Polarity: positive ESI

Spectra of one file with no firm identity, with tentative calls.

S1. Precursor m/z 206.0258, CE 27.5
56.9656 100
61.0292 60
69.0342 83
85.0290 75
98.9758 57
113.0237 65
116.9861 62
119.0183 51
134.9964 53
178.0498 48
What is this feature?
No annotation.

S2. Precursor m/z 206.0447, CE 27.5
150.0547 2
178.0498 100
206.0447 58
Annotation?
Likely xanthurenic acid, O=C(O)c1cc(O)c2cccc(O)c2n1 (C10H7NO4, [M+H]+). Likely class: Quinolines and derivatives. Confidence 0.71.
Chance of each structure for C10H7NO4 [M+H]+: xanthurenic acid, O=C(O)c1cc(O)c2cccc(O)c2n1, p=0.71; 6-hydroxykynurenic acid, O=C(O)c1cc(=O)c2cc(O)ccc2[nH]1, p=0.04; not listed, p=0.25
Assigned peaks: m/z 178.0498 C9H8NO3+ loss of CO; m/z 206.0447 precursor

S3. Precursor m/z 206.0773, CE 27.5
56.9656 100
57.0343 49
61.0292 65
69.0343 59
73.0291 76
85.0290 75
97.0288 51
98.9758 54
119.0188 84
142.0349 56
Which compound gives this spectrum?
Low-mass fragments fit 97.0288 C5H5O2+.

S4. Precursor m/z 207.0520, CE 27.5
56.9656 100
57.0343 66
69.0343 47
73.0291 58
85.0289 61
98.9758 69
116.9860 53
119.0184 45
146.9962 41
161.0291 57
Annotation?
Low-mass fragments fit 85.0289 C4H5O2+.

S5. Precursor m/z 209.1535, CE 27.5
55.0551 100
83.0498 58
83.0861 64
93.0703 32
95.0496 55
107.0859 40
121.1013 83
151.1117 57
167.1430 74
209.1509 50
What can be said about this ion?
Precursor loses C2H2O to 167.1430. Low-mass fragments fit 167.1430 C11H19O+, 151.1117 C10H15O+, 121.1013 C9H13+, 107.0859 C8H11+, 95.0496 C6H7O+, 93.0703 C7H9+, 83.0861 C6H11+, 83.0498 C5H7O+.

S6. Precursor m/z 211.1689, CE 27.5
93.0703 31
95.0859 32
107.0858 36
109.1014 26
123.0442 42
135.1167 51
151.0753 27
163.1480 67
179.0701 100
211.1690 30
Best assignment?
Likely formula C13H22O2 ([M+H]+, ion C13H23O2+). Confidence 0.78.
Assigned peaks: m/z 93.0703 C7H9+; m/z 95.0859 C7H11+; m/z 107.0858 C8H11+; m/z 109.1014 C8H13+; m/z 135.1167 C10H15+ loss of C3H8O2; m/z 163.1480 C12H19+ loss of CH4O2; m/z 211.1690 precursor

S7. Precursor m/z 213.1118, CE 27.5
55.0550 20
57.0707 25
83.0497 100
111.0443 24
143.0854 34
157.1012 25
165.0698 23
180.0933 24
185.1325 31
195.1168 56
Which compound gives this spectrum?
Ion formula probably C11H17O4+.

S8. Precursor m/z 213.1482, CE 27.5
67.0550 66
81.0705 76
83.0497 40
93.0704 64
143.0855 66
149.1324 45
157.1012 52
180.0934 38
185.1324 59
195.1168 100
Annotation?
The ion is C12H21O3+. Confidence 1.00.
Assigned peaks: m/z 67.0550 C5H7+; m/z 81.0705 C6H9+; m/z 83.0497 C5H7O+; m/z 93.0704 C7H9+; m/z 143.0855 C11H11+ loss of CH10O3; m/z 149.1324 C11H17+ loss of CH2O2 + H2O
